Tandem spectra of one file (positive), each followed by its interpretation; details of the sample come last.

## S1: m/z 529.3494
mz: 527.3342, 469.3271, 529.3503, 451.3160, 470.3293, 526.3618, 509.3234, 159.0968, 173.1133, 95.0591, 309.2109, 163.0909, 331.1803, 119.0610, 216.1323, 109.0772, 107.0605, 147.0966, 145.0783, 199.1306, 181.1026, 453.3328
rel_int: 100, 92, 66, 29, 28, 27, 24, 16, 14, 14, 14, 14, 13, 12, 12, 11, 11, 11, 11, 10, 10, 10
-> Best ion formula, uncertain: C30H50NaO6+. This scan alone may not settle the call. Observed at 4.5 min.

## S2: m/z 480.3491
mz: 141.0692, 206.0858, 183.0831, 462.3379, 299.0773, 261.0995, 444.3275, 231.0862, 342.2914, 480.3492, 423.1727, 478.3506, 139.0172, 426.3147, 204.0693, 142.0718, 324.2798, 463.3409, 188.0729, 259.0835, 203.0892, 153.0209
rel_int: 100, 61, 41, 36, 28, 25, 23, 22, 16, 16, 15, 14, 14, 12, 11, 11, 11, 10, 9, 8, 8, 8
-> Losses from the precursor: H2O to 462.3379, 2 H2O to 444.3275, 3 H2O to 426.3147. By mass alone: 141.0692 C11H9+. No confident formula. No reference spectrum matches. Observed at 4.5 min.

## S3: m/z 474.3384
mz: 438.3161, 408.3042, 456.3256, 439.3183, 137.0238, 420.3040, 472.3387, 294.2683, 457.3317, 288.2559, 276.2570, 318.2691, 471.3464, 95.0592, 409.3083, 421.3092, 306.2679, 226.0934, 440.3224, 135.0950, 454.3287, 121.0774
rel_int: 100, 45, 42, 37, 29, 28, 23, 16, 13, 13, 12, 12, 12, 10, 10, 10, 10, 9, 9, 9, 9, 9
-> Losses from the precursor: H2O to 456.3256, 2 H2O to 438.3161, 3 H2O to 420.3040. No confident formula. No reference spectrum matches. Observed at 4.6 min.

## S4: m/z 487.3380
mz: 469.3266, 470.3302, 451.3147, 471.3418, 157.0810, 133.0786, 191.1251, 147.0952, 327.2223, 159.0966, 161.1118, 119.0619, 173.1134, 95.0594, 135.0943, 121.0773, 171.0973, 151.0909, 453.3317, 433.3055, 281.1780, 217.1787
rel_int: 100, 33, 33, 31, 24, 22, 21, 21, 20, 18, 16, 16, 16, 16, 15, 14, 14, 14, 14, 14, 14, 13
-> Losses from the precursor: H2O to 469.3266, 2 H2O to 451.3147, 3 H2O to 433.3055. No confident formula. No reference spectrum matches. Observed at 4.6 min.

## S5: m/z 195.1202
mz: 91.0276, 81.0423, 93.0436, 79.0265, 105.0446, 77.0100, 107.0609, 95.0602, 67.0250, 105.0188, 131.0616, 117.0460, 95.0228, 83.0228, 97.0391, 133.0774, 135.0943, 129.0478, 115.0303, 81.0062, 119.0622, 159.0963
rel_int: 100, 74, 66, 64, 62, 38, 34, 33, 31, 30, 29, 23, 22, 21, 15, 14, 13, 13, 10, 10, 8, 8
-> No confident formula. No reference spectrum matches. Observed at 4.7 min.

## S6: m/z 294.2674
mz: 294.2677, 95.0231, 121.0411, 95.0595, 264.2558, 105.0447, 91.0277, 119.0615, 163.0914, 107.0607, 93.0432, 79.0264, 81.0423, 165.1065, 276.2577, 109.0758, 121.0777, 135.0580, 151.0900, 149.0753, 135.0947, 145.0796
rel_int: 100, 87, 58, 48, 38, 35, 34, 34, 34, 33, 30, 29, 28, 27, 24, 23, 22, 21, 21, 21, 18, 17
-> Losses from the precursor: CH2O to 264.2558. By mass alone: 107.0607 C6H7N2+. No confident formula. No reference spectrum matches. Observed at 4.7 min.

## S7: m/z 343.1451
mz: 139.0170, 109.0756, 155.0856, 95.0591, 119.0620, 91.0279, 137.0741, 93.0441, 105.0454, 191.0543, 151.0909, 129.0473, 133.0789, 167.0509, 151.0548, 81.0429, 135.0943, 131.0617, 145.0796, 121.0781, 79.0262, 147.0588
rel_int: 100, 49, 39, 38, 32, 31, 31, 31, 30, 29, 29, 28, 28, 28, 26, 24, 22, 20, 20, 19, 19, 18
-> By mass alone: 155.0856 C12H11+, 109.0756 C6H9N2+, 93.0441 C5H5N2+. No confident formula. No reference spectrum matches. Observed at 4.9 min.

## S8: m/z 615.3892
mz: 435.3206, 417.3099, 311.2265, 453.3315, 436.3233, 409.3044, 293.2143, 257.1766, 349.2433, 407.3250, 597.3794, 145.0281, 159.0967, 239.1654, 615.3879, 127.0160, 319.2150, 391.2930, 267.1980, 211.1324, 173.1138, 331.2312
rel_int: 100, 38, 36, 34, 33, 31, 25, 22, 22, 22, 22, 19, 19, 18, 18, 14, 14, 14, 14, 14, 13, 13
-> Losses from the precursor: H2O to 597.3794. No confident formula. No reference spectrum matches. Observed at 5.0 min.

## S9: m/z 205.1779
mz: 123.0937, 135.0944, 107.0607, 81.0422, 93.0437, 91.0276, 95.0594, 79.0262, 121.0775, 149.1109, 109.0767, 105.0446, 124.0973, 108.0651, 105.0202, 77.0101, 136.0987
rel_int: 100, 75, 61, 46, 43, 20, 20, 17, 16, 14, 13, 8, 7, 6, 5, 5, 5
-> No confident formula. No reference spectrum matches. Observed at 5.0 min.

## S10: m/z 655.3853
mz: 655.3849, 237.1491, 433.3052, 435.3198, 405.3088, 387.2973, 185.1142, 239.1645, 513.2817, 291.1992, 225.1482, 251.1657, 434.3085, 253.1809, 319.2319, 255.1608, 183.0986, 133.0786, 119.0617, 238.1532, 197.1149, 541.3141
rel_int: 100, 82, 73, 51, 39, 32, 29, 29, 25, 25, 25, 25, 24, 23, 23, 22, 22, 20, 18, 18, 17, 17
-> No confident formula. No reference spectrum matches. Observed at 5.0 min.

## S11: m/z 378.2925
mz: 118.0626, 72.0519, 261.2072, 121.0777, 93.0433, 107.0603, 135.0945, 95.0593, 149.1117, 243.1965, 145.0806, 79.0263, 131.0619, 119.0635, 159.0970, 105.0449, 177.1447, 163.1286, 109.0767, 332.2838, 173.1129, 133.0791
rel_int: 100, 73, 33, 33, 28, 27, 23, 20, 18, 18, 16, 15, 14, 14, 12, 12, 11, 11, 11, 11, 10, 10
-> By mass alone: 109.0767 C6H9N2+, 107.0603 C6H7N2+, 105.0449 C6H5N2+. No confident formula. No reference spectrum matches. Observed at 5.0 min.

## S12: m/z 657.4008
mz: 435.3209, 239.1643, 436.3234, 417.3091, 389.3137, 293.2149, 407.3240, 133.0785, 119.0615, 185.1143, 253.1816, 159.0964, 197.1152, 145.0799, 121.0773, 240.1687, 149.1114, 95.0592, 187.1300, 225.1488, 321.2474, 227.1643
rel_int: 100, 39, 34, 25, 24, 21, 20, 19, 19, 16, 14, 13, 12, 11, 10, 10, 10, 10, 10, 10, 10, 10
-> No confident formula. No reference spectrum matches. Observed at 5.0 min.

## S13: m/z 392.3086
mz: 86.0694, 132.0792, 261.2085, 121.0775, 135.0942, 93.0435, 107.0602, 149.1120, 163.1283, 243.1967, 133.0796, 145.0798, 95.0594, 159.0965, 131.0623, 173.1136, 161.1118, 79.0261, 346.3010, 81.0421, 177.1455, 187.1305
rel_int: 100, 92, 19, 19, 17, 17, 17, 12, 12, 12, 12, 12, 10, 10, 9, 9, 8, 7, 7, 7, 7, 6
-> By mass alone: 107.0602 C6H7N2+. No confident formula. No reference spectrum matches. Observed at 5.2 min.

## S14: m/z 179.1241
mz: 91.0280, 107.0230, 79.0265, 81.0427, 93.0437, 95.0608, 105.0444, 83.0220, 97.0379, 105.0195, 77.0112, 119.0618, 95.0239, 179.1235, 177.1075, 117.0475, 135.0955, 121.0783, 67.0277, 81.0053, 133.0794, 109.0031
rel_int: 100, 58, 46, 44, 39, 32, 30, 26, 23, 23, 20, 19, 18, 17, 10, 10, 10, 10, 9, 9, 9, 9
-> No confident formula. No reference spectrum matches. Observed at 5.2 min.

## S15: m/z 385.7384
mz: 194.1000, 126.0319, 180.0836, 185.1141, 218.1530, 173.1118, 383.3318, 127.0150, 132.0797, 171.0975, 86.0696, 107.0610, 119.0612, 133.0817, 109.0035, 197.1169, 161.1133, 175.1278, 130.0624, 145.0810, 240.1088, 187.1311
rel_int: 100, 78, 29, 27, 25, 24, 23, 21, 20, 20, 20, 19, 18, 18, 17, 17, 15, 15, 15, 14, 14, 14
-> No confident formula. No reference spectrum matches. Observed at 5.4 min.

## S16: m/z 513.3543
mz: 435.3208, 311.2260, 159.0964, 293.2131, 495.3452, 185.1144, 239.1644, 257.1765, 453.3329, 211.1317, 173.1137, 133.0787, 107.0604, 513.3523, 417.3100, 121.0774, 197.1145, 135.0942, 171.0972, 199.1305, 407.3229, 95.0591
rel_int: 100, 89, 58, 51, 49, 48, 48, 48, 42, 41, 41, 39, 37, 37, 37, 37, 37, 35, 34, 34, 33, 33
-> Losses from the precursor: C2H4O2 to 453.3329. By mass alone: 107.0604 C6H7N2+. No confident formula. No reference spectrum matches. Observed at 5.4 min.

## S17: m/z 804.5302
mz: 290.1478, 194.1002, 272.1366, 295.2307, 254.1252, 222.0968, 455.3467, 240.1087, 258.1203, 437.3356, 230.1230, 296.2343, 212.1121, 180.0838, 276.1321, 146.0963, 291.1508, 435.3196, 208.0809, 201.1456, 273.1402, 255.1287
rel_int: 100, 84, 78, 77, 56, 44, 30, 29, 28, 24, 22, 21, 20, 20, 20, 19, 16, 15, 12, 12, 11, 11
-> By mass alone: 146.0963 C10H12N+. No confident formula. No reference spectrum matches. Observed at 5.5 min.

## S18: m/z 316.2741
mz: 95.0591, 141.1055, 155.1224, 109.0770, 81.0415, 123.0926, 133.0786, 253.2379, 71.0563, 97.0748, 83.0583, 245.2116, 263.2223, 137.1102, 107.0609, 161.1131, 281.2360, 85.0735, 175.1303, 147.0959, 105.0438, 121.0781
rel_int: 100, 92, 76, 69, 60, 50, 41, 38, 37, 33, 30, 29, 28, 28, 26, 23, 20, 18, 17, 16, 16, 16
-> Losses from the precursor: H2O + NH3 to 281.2360. No confident formula. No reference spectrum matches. Observed at 5.6 min.

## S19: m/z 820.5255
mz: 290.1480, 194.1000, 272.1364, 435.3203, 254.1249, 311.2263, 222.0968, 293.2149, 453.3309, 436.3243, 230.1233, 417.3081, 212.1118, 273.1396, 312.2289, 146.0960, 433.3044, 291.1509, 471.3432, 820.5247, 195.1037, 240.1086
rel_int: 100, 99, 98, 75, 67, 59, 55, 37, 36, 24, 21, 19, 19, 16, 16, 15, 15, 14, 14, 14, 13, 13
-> By mass alone: 146.0960 C10H12N+. No confident formula. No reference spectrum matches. Observed at 5.7 min.

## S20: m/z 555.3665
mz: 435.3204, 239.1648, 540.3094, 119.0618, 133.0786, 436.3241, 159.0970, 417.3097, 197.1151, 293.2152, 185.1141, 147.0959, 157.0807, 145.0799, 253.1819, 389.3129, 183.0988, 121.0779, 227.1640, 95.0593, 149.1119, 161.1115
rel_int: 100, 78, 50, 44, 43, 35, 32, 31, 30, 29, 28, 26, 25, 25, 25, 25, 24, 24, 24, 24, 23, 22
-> No confident formula. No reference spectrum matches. Observed at 5.7 min.

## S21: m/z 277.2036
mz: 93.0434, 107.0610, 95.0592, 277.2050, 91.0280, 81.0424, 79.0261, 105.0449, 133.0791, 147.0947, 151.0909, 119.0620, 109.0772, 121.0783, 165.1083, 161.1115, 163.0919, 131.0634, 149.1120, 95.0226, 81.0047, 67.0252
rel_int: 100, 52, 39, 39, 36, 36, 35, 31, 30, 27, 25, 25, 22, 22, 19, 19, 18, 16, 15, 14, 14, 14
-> By mass alone: 105.0449 C6H5N2+. No confident formula. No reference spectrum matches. Observed at 5.8 min.

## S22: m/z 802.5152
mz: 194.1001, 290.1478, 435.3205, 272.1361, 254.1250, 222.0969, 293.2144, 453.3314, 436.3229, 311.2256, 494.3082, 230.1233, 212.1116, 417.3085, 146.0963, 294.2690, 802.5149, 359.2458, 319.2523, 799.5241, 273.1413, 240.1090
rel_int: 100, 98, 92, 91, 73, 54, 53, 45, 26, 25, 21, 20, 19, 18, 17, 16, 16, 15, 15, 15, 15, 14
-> By mass alone: 146.0963 C10H12N+. No confident formula. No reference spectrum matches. Observed at 5.8 min.

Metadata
Study organism: Several mushrooms species
Instrument: impact HD
Setting: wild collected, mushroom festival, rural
Material: mushroom fruiting body tissue
Extract: methanol
Study: Mount Pisgah Mushrooms 2019 Samples
MassIVE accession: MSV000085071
